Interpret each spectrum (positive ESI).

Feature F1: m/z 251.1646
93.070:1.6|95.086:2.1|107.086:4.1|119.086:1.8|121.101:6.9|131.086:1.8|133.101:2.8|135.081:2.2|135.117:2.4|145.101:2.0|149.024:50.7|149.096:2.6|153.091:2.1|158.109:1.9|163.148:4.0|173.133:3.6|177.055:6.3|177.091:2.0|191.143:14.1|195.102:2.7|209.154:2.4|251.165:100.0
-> Likely formula C15H22O3 ([M+H]+, ion C15H23O3+). Retention 10.1 min.

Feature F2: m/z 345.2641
79.055:16.2 <C6H7+>|81.070:38.2 <C6H9+>|83.086:13.5 <C6H11+>|85.101:59.7 <C6H13+>|91.054:10.3 <C7H7+>|93.070:34.5 <C7H9+>|95.086:68.3 <C7H11+>|97.065:12.3 <C6H9O+>|97.101:18.2 <C7H13+>|99.081:16.6 <C6H11O+>|105.070:14.7 <C8H9+>|107.086:26.9 <C8H11+>|109.101:14.1 <C8H13+>|113.096:80.5 <C7H13O+>|119.086:14.1 <C9H11+>|121.101:72.3 <C9H13+>|125.096:14.3 <C8H13O+>|131.086:13.9 <C10H11+>|133.101:12.3 <C10H13+>|135.117:11.4 <C10H15+>|139.112:62.8 <C9H15O+>|147.117:32.2 <C11H15+>|149.096:29.4 <C10H13O+>|151.112:10.9 <C10H15O+>|155.107:17.8 <C9H15O2+>|157.123:13.1 <C9H17O2+>|165.128:37.6 <C11H17O+>|167.107:17.8 <C10H15O2+>|183.138:25.2 <C11H19O2+>|185.117:22.0 <C10H17O3+>|193.123:18.0|217.144:27.8 <C11H21O4+>|259.206:14.9 <C18H27O+ (loss of CH10O4)>|277.217:100.0 <C18H29O2+ (loss of CH8O3)>|295.227:32.4 <C18H31O3+ (loss of CH6O2)>|309.243:61.8 <C19H33O3+ (loss of 2 H2O)>
-> A weak lead: FA 18:1;O3 methyl ester, C19H36O5, [M+H]+. Retention 10.1 min.

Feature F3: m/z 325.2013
111.044:5.5 <C6H7O2+>|115.039:3.0|153.055:8.8 <C8H9O3+>|181.050:5.6 <C9H9O4+>|191.107:5.4 <C12H15O2+>|209.118:100.0 <C12H17O3+>|219.102:3.1|237.113:86.5 <C13H17O4+ (loss of C5H12O)>|269.139:18.4 <C14H21O5+ (loss of C4H8)>|293.176:7.3 <C17H25O4+ (loss of CH4O)>|325.206:3.9
-> Likely formula C18H28O5 ([M+H]+, ion C18H29O5+). Retention 10.1 min.

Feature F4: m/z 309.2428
79.055:18.1 <C6H7+>|81.070:36.9 <C6H9+>|83.086:21.6 <C6H11+>|85.101:23.3 <C6H13+>|93.070:33.5 <C7H9+>|95.049:17.9 <C6H7O+>|95.086:39.5 <C7H11+>|99.080:20.2 <C6H11O+>|107.086:35.0 <C8H11+>|109.101:39.0 <C8H13+>|119.086:35.8 <C9H11+>|121.101:41.3 <C9H13+>|123.081:30.2 <C8H11O+>|123.117:25.3 <C9H15+>|125.096:29.1 <C8H13O+>|133.101:35.2 <C10H13+>|135.117:23.0 <C10H15+>|137.097:18.5 <C9H13O+>|145.102:19.4 <C11H13+>|147.117:24.5 <C11H15+>|151.112:24.8 <C10H15O+>|157.101:19.9 <C12H13+>|161.096:30.6 <C11H13O+>|161.133:19.6 <C12H17+>|165.128:25.9 <C11H17O+>|175.112:29.5|179.107:26.3 <C11H15O2+>|193.123:24.7 <C12H17O2+>|203.107:19.1|221.117:66.5|235.132:42.4|253.144:61.6|277.217:100.0 <C18H29O2+ (loss of CH4O)>|291.196:76.9|291.232:20.4 <C19H31O2+ (loss of H2O)>|309.243:40.8 <precursor>
-> Ion formula C19H33O3+; adduct and structure open. Class: Fatty Acyls. This scan alone may not settle the call. Retention 10.1 min.

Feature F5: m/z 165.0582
95.086:3.8|103.058:6.1 <C5H11S+ (loss of CH2O3)>|105.037:10.8 <C4H9OS+ (loss of C2H4O2)>|107.061:9.5|108.996:9.4 <C2H5O3S+ (loss of C4H8)>|109.101:3.8|119.086:3.2|124.087:6.4|147.048:100.0 <C6H11O2S+ (loss of H2O)>|148.087:10.9|165.058:15.9 <precursor>
-> Ion formula probably C6H13O3S+. Retention 10.2 min.

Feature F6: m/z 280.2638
79.054:11.9 <C6H7+>|81.070:73.4 <C6H9+>|83.086:44.1 <C6H11+>|91.054:14.1 <C7H7+>|93.070:22.5 <C7H9+>|95.086:80.6 <C7H11+>|97.065:11.5 <C6H9O+>|97.101:36.3 <C7H13+>|100.076:13.8 <C5H10NO+>|105.070:16.4 <C8H9+>|107.086:20.9 <C8H11+>|109.101:52.6 <C8H13+>|111.081:9.4 <C7H11O+>|111.117:10.3 <C8H15+>|114.092:16.5 <C6H12NO+>|119.086:23.8 <C9H11+>|121.101:23.6 <C9H13+>|123.117:33.9 <C9H15+>|133.102:30.5 <C10H13+>|135.117:18.0 <C10H15+>|137.096:11.2 <C9H13O+>|137.133:15.5 <C10H17+>|147.117:23.6 <C11H15+>|149.024:96.1|149.133:13.8 <C11H17+>|150.027:100.0|151.148:9.8 <C11H19+>|161.133:23.4|163.149:12.7 <C12H19+>|165.164:10.1 <C12H21+>|175.148:12.2|179.179:11.6 <C13H23+>|220.061:10.6|245.227:55.7 <C18H29+ (loss of H2O + NH3)>|263.238:54.2 <C18H31O+ (loss of NH3)>|280.263:37.2 <precursor>
-> Ion formula C18H34NO+; adduct and structure open. Class: Fatty Acyls. Retention 10.2 min.

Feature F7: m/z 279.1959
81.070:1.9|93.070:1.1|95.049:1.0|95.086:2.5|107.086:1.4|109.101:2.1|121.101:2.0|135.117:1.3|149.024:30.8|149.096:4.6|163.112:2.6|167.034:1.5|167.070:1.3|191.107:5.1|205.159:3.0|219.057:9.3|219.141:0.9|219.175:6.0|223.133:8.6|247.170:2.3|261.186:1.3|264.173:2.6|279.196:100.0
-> Likely formula C17H26O3 ([M+H]+, ion C17H27O3+). Retention 10.2 min.

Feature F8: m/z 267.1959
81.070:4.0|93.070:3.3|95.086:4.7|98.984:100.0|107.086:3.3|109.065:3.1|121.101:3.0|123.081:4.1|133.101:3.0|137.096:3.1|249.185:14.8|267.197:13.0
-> Likely formula C16H26O3 ([M+H]+, ion C16H27O3+). Some main peaks are unassigned, so the spectrum may be mixed. Retention 10.2 min.

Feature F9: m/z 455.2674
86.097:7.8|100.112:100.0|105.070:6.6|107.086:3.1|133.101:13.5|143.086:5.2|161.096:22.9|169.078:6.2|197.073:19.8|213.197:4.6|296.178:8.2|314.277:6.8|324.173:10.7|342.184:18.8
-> Low-mass fragments fit 143.086 C11H11+, 133.101 C10H13+, 105.070 C8H9+, 100.112 C6H14N+, 86.097 C5H12N+. Retention 10.2 min.

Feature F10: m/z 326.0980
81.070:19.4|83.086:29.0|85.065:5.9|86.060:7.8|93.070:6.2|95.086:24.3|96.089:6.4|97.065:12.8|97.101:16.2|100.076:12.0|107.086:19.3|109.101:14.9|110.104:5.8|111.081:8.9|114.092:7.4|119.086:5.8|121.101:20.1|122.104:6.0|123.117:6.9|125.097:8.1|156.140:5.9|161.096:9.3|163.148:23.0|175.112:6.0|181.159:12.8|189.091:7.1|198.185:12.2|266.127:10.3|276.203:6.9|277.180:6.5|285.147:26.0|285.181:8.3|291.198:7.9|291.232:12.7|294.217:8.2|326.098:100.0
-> Low-mass fragments fit 125.097 C8H13O+, 123.117 C9H15+, 121.101 C9H13+, 119.086 C9H11+, 114.092 C6H12NO+, 111.081 C7H11O+, 109.101 C8H13+, 107.086 C8H11+, 100.076 C5H10NO+, 97.101 C7H13+, 97.065 C6H9O+, 95.086 C7H11+, 93.070 C7H9+, 86.060 C4H8NO+, 85.065 C5H9O+, 83.086 C6H11+, 81.070 C6H9+. Retention 10.3 min.

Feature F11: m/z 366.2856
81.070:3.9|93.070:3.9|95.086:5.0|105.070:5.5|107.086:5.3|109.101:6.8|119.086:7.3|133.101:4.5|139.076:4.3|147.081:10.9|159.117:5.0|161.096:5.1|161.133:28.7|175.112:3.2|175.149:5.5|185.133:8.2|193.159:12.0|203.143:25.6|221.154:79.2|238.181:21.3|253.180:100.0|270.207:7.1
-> Tentative formulas, best first: C18H40NO6+ (74% of fragment height). Low-mass fragments fit 161.133 C12H17+, 159.117 C12H15+, 119.086 C9H11+, 109.101 C8H13+, 107.086 C8H11+, 105.070 C8H9+. Retention 10.3 min.

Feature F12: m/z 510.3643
81.070:5.0 <C6H9+>|93.070:4.6 <C7H9+>|95.086:8.9 <C7H11+>|105.070:3.2|107.086:4.5 <C8H11+>|109.101:29.7 <C8H13+>|119.086:8.5 <C9H11+>|121.101:5.5 <C9H13+>|123.081:3.3|133.102:4.0 <C10H13+>|137.096:7.8 <C9H13O+>|145.102:5.6 <C11H13+>|155.107:3.6|159.102:5.2 <C8H15O3+>|161.096:3.8|173.119:6.3|175.112:5.0 <C12H15O+>|177.127:3.6|184.073:14.7 <C9H12O4+•>|211.132:3.4|221.118:4.2 <C13H17O3+>|227.180:3.1|255.174:6.2 <C18H23O+>|273.185:18.3 <C18H25O2+>|291.196:4.7|347.223:15.0|365.196:7.7|365.234:76.1|367.249:3.3|382.260:22.1|397.260:100.0 <C22H37O6+>|414.286:7.8 <C22H40NO6+ (loss of C3H12O3)>|429.284:3.2
-> Likely formula C25H48O9 ([M+NH4]+, ion C25H52NO9+). This scan alone may not settle the call. Retention 10.3 min.

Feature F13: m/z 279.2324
79.054:12.4 <C6H7+>|81.070:36.0 <C6H9+>|82.074:8.9|83.086:16.6 <C6H11+>|93.070:17.1 <C7H9+>|95.086:41.4 <C7H11+>|96.089:9.3|97.065:8.2 <C6H9O+>|105.070:9.1 <C8H9+>|107.086:19.8 <C8H11+>|109.101:27.8 <C8H13+>|111.081:7.3 <C7H11O+>|119.086:8.8 <C9H11+>|121.101:23.7 <C9H13+>|123.117:12.1 <C9H15+>|131.086:8.6 <C10H11+>|133.101:9.1 <C10H13+>|135.117:15.9 <C10H15+>|137.133:6.9 <C10H17+>|145.101:10.5 <C11H13+>|147.117:7.2 <C11H15+>|149.023:11.5|149.096:8.9 <C10H13O+>|149.133:10.2 <C11H17+>|153.128:11.7 <C10H17O+>|159.117:9.2|161.133:7.4 <C12H17+>|163.148:6.7 <C12H19+>|201.164:8.2 <C15H21+ (loss of C3H10O2)>|219.057:100.0|219.138:19.5|244.215:11.0|247.169:14.6|261.222:14.9 <C18H29O+ (loss of H2O)>|262.225:16.3|279.232:24.6 <precursor>
-> Ion formula C18H31O2+; adduct and structure open. Retention 10.3 min.

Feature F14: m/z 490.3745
86.097:3.2|104.107:90.7 <C5H14NO+>|132.102:16.7 <C6H14NO2+>|490.375:100.0 <precursor>
-> Likely LDGCC 16:0, CCCCCCCCCCCCCCCC(=O)OCC(O)COC(OCC[N+](C)(C)C)C(=O)[O-] or a close isomer (C26H51NO7, [M+H]+). Retention 10.4 min.
Structure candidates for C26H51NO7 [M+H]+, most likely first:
  LDGCC 16:0, CCCCCCCCCCCCCCCC(=O)OCC(O)COC(OCC[N+](C)(C)C)C(=O)[O-], p=0.84
  not listed, p=0.16

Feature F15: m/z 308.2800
85.101:21.7 <C6H13+>|89.060:100.0|107.070:6.5 <C4H11O3+>|133.086:24.2|151.097:75.1 <C6H15O4+>|291.254:16.8 <C16H35O4+ (loss of NH3)>
-> Tentatively 2-[2-(2-decoxyethoxy)ethoxy]ethanol, CCCCCCCCCCOCCOCCOCCO or a related isomer (C16H34O4, [M+NH4]+). Class: Organooxygen compounds. Retention 10.4 min.
Structure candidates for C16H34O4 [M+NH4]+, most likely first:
  2-[2-(2-decoxyethoxy)ethoxy]ethanol, CCCCCCCCCCOCCOCCOCCO, p=0.56
  2-[2-[2-(8-methylnonoxy)ethoxy]ethoxy]ethanol, CC(C)CCCCCCCOCCOCCOCCO, p=0.11
  not listed, p=0.33

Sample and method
Source given for the study: environmental samples
Mass spectrometer: Q Exactive
Preparation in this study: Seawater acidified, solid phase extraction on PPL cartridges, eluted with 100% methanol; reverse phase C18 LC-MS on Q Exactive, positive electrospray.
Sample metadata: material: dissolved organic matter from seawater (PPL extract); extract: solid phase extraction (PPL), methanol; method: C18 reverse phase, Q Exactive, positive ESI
Study: Lab ETNP 2017 and 2018
MassIVE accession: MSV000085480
